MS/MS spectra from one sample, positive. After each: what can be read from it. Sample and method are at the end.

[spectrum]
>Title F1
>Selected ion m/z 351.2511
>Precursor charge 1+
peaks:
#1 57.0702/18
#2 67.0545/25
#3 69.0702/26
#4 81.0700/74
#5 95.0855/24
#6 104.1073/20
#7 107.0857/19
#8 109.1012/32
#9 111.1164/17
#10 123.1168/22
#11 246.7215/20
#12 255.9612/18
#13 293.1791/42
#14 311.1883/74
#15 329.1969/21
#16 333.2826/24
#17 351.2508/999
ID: Ion C19H36NaO4+, likely [M+Na]+ of C19H36O4; structure open. This scan alone may not settle the call. Estimated probability 0.85. Retention 6.3 min.
Peak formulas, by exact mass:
  351.2508: C19H36NaO4+ (precursor)
  123.1168: C9H15+
  111.1164: C8H15+
  109.1012: C8H13+
  107.0857: C8H11+
  95.0855: C7H11+
  81.0700: C6H9+
  69.0702: C5H9+
  67.0545: C5H7+
  57.0702: C4H9+

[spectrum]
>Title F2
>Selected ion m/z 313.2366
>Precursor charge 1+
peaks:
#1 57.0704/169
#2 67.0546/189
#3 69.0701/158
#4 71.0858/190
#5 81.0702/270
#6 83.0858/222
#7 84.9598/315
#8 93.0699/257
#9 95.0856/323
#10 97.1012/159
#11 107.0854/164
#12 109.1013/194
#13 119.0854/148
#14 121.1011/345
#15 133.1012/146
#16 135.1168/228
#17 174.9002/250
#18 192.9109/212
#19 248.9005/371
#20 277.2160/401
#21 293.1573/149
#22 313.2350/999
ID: Losses from the precursor: 2 H2O to 277.2160. Small ions: 135.1168 C10H15+, 121.1011 C9H13+, 109.1013 C8H13+, 107.0854 C8H11+, 97.1012 C7H13+, 95.0856 C7H11+, 93.0699 C7H9+, 83.0858 C6H11+, 81.0702 C6H9+, 71.0858 C5H11+, 69.0701 C5H9+, 67.0546 C5H7+, 57.0704 C4H9+. Formula: undetermined. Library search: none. Retention 6.3 min.

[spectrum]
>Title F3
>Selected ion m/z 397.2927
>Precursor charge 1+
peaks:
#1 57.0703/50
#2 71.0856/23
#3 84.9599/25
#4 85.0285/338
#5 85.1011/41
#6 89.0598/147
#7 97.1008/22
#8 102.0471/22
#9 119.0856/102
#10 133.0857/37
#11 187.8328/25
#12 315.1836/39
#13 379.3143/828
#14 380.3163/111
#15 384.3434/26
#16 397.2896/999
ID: Small ions: 119.0856 C9H11+, 89.0598 C4H9O2+, 85.0285 C4H5O2+, 57.0703 C4H9+. Possible markers: 89.0598 (polyethylene glycol unit). Formula: undetermined. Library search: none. Retention 6.3 min.

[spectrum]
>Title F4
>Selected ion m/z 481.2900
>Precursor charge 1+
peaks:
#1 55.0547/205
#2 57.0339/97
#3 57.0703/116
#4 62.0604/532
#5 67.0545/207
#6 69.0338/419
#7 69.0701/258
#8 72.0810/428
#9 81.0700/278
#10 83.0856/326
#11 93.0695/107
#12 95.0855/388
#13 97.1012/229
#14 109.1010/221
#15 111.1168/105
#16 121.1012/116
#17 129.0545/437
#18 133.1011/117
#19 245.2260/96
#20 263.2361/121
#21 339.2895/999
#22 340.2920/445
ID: Small ions: 133.1011 C10H13+, 129.0545 C6H9O3+, 121.1012 C9H13+, 111.1168 C8H15+, 109.1010 C8H13+, 97.1012 C7H13+, 95.0855 C7H11+, 93.0695 C7H9+, 83.0856 C6H11+, 81.0700 C6H9+, 72.0810 C4H10N+, 69.0701 C5H9+, 69.0338 C4H5O+, 67.0545 C5H7+, 62.0604 C2H8NO+, 57.0703 C4H9+, 57.0339 C3H5O+, 55.0547 C4H7+. Formula: undetermined. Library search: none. Retention 6.3 min.

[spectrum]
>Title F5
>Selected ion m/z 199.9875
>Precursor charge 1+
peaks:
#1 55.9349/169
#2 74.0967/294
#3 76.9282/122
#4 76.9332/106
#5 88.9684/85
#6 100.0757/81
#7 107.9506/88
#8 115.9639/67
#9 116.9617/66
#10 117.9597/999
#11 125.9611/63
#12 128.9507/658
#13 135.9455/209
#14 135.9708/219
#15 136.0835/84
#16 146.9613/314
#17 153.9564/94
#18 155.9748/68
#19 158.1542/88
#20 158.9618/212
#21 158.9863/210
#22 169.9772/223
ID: Likely inorganic or metal-containing ion. Estimated probability 0.80. Retention 6.3 min.

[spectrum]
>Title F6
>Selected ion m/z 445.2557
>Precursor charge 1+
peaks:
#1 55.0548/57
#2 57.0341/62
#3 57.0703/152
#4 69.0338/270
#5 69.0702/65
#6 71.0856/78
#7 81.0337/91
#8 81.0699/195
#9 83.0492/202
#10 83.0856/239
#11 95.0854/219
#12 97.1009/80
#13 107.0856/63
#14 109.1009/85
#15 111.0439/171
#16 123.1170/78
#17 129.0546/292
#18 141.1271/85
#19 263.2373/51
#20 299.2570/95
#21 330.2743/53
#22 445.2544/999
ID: Small ions: 129.0546 C6H9O3+, 123.1170 C9H15+, 111.0439 C6H7O2+, 109.1009 C8H13+, 107.0856 C8H11+, 97.1009 C7H13+, 95.0854 C7H11+, 83.0856 C6H11+, 83.0492 C5H7O+, 81.0699 C6H9+, 81.0337 C5H5O+, 71.0856 C5H11+, 69.0702 C5H9+, 69.0338 C4H5O+, 57.0703 C4H9+, 57.0341 C3H5O+, 55.0548 C4H7+. Ranked ion formulas (unconfirmed): C19H42O9P+ (score 0.16, explains 97%). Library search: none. Retention 6.3 min.

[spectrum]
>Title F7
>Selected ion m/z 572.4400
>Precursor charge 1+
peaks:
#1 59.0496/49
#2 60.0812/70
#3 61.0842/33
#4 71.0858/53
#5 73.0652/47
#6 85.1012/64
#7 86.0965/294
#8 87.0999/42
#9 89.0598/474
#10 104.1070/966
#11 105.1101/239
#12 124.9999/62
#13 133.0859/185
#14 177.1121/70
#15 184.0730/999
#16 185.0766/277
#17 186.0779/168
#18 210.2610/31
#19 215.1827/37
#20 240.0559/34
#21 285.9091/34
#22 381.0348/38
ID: Small ions: 133.0859 C6H13O3+, 104.1070 C5H14NO+, 89.0598 C4H9O2+, 86.0965 C5H12N+, 85.1012 C6H13+, 71.0858 C5H11+, 60.0812 C3H10N+. Possible markers: 133.0859 (polyethylene glycol unit), 104.1070 (choline), 89.0598 (polyethylene glycol unit). Formula: undetermined. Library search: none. Retention 6.3 min.

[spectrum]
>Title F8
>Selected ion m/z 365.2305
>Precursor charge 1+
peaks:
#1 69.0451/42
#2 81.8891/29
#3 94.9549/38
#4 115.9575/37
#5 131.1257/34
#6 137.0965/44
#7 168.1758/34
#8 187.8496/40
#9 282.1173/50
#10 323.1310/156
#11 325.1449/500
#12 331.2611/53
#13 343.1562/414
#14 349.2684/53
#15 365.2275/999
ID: Small ions: 137.0965 C9H13O+, 69.0451 C3H5N2+. Formula: undetermined. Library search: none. Retention 6.4 min.

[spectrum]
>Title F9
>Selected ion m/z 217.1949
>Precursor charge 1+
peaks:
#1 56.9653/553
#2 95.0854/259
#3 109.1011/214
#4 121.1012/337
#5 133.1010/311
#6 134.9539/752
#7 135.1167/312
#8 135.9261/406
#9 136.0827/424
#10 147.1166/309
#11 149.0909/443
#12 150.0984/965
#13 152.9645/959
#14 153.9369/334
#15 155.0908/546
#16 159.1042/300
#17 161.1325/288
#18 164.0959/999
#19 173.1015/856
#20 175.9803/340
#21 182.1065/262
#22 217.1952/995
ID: Ion formula probably C16H25+. The call may need more than this one scan. Much of the strong signal is not assigned to this ion. Retention 6.4 min.

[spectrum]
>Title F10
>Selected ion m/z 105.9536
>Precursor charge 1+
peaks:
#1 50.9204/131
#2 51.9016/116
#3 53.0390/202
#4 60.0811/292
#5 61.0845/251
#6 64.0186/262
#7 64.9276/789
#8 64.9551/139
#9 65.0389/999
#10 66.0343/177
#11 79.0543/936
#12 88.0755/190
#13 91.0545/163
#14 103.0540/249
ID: Formula: undetermined. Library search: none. Retention 6.4 min.

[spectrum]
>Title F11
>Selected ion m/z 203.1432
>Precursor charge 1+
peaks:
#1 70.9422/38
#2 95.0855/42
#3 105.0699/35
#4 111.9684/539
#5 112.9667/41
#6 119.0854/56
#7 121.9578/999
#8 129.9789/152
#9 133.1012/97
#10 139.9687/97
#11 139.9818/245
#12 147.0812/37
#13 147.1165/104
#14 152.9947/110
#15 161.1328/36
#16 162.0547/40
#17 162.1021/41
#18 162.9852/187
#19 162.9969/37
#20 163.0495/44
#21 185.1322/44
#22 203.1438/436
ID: Ion formula probably C14H19O+. The call may need more than this one scan. Much of the strong signal is not assigned to this ion. Retention 6.4 min.

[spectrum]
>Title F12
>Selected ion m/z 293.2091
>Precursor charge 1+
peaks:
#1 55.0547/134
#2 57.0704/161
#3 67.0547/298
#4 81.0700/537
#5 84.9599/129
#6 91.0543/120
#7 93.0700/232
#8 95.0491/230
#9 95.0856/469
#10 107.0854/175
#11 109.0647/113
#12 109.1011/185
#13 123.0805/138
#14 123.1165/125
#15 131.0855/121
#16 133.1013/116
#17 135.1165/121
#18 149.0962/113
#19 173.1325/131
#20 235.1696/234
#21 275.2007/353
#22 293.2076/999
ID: Small ions: 135.1165 C10H15+, 123.1165 C9H15+, 109.1011 C8H13+, 109.0647 C7H9O+, 107.0854 C8H11+, 95.0856 C7H11+, 93.0700 C7H9+, 91.0543 C7H7+, 81.0700 C6H9+, 67.0547 C5H7+, 57.0704 C4H9+, 55.0547 C4H7+. Possible markers: 91.0543 (benzyl or tropylium). Formula: undetermined. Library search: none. Retention 6.4 min.

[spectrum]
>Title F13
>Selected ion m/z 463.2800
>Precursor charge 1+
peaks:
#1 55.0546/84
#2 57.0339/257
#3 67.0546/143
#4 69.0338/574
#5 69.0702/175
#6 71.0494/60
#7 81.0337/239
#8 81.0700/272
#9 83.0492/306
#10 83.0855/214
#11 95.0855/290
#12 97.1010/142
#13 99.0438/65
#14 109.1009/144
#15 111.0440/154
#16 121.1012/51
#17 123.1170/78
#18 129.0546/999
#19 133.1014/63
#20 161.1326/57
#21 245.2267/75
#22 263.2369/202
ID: Small ions: 161.1326 C12H17+, 133.1014 C10H13+, 129.0546 C6H9O3+, 123.1170 C9H15+, 121.1012 C9H13+, 111.0440 C6H7O2+, 109.1009 C8H13+, 97.1010 C7H13+, 95.0855 C7H11+, 83.0855 C6H11+, 83.0492 C5H7O+, 81.0700 C6H9+, 81.0337 C5H5O+, 71.0494 C4H7O+, 69.0702 C5H9+, 69.0338 C4H5O+, 67.0546 C5H7+, 57.0339 C3H5O+, 55.0546 C4H7+. Formula: undetermined. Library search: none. Retention 6.4 min.

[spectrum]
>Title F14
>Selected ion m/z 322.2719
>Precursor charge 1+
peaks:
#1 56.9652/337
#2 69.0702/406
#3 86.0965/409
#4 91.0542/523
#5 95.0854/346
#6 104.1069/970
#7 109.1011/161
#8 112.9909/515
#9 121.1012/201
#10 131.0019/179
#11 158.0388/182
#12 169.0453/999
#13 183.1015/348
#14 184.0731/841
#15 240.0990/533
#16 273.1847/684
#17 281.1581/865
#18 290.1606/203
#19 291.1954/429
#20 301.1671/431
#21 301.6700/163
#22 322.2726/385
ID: Small ions: 121.1012 C9H13+, 109.1011 C8H13+, 104.1069 C5H14NO+, 95.0854 C7H11+, 91.0542 C7H7+, 86.0965 C5H12N+, 69.0702 C5H9+. Possible markers: 104.1069 (choline), 91.0542 (benzyl or tropylium). Formula: undetermined. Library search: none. Retention 6.4 min.

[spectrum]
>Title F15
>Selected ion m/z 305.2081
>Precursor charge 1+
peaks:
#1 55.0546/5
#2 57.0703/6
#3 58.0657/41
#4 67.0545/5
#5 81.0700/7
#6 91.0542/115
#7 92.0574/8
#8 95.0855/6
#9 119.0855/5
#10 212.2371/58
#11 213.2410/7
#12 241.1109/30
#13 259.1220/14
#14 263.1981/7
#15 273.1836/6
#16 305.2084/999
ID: Composition C17H30NaO3+; not identified further. Another ion of the same compound would help confirm this. Retention 6.4 min.

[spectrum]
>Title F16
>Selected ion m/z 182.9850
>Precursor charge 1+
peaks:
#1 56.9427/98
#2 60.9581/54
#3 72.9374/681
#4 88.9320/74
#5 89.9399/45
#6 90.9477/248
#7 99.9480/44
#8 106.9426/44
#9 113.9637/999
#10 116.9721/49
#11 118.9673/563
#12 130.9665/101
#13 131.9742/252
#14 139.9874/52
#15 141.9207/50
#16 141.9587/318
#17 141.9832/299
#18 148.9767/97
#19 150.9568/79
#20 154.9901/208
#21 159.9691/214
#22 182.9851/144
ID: Likely inorganic or metal-containing ion. Estimated probability 0.80. Retention 6.4 min.

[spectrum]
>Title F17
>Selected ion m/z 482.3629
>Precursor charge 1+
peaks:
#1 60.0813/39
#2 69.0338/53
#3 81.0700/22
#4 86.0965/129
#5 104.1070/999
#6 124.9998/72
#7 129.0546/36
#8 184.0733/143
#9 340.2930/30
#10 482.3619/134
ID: Probably LPC O-16:0, C24H52NO6P, as [M+H]+. Estimated probability 0.83. Retention 6.4 min.
Peak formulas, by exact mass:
  482.3619: C24H53NO6P+ (precursor)
  184.0733: C5H15NO4P+
  124.9998: C2H6O4P+
  104.1070: C5H14NO+
  86.0965: C5H12N+
  69.0338: C4H5O+

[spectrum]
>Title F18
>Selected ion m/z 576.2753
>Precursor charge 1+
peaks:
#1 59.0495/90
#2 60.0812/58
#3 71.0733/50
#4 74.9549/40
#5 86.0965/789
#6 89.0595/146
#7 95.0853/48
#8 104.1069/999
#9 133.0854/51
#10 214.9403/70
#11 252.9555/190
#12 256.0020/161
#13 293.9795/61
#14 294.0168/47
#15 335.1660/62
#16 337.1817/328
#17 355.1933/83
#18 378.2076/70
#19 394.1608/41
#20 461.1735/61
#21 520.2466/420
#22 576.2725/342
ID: Small ions: 104.1069 C5H14NO+, 89.0595 C4H9O2+, 86.0965 C5H12N+, 60.0812 C3H10N+, 59.0495 C3H7O+. Possible markers: 104.1069 (choline), 86.0965 (leucine or isoleucine immonium). Formula: undetermined. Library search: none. Retention 6.4 min.

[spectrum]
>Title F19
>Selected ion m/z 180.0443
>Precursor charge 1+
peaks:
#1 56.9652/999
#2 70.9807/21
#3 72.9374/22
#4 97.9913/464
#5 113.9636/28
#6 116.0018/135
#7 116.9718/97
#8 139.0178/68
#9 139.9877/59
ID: Probably not a sample metabolite as such: calcium adduct ion, CaC6H10N3O+. Estimated probability 0.94. Retention 6.4 min.

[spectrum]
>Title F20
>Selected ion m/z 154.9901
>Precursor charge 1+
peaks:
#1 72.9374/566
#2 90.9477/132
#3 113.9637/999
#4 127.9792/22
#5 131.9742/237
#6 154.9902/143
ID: Likely inorganic or metal-containing ion. Estimated probability 0.80. Retention 6.4 min.

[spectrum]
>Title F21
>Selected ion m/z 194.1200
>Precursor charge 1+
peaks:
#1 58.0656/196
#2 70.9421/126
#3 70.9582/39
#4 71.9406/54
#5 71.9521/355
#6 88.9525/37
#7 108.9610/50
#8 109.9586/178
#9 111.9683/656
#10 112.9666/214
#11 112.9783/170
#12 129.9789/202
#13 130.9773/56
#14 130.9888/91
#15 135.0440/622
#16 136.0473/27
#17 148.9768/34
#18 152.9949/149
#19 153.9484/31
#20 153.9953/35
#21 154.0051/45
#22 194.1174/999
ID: Ion C11H16NO2+, likely [M+H]+ of C11H15NO2; structure open. Much of the strong signal is not assigned to this ion. Retention 6.4 min.

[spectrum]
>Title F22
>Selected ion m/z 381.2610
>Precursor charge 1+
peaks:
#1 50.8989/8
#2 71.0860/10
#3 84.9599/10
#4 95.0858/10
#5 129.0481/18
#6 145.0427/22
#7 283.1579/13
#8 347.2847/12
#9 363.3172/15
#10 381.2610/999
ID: Ion formula probably C20H38NaO5+. Another ion of the same compound would help confirm this. Retention 6.4 min.

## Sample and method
Sample origin: Mus musculus
Instrument: Q Exactive
Run details: strain: C57BL/6N; extract: methanol-water (4:1); method: C18 reverse phase, positive mode, Q Exactive; treatment: sleep deprivation; material: serum
Dataset: ONR Primary - plasma
MassIVE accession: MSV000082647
